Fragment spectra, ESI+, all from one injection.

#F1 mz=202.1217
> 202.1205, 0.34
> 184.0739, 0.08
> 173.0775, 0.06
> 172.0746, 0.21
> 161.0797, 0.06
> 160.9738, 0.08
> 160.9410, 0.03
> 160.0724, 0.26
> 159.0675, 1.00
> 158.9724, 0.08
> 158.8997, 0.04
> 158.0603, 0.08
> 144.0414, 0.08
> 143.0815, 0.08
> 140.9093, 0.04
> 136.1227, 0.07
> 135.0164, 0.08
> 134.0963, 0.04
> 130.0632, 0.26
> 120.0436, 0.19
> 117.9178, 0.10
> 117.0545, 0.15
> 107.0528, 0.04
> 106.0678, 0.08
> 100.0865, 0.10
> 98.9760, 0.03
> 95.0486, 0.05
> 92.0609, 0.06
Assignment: C13H16NO+; most likely C13H15NO as [M+H]+. No structure assigned. A better scan would help confirm this. Confidence 0.90. It comes off at 274 s.
Chance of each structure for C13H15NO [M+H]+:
34% 2-butyl-1H-quinolin-4-one, CCCCc1cc(=O)c2ccccc2[nH]1
66% other
Peak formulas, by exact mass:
95.0486: C6H7O+
120.0436: C7H6NO+ (C6H10 lost)
134.0963: C9H12N+ (C4H4O lost)
158.0603: C10H8NO+ (C3H8 lost)
159.0675: C10H9NO+•
172.0746: C11H10NO+ (C2H6 lost)
202.1205: precursor

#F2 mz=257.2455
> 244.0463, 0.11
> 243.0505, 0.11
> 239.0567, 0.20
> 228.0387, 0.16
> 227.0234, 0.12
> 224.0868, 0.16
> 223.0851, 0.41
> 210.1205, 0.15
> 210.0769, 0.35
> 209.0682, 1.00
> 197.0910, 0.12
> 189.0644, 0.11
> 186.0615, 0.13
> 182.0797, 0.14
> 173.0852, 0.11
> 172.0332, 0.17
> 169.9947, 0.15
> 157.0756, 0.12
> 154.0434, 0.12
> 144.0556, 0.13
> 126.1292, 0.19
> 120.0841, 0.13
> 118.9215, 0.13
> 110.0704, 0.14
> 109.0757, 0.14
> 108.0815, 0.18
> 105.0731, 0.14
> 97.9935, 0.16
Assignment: Ion formula probably C16H33O2+. Some main peaks are unassigned, so the spectrum may be mixed. It comes off at 222 s.

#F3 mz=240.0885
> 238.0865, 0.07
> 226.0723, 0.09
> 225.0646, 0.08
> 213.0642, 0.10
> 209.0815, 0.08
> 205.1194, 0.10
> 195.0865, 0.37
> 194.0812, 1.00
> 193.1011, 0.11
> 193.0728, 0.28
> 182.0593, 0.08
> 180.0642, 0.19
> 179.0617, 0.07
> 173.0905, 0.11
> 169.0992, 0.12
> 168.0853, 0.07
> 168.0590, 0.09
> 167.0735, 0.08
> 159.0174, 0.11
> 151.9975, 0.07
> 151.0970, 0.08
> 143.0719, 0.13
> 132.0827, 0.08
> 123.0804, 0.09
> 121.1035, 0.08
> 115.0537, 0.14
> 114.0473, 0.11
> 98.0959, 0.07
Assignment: Fragments with one fitting formula: 115.0537 C9H7+, 98.0959 C6H12N+. No formula scored well. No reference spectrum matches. It comes off at 226 s.

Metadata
Organism: Homo sapiens
Mass spectrometer: maXis
Material: cystic fibrosis sputum
Dose: pH 7.5
Clinical group: cystic fibrosis
Treatment: culture in medium at set pH
Data set: WinCF pH Experiment Dec 2015
MassIVE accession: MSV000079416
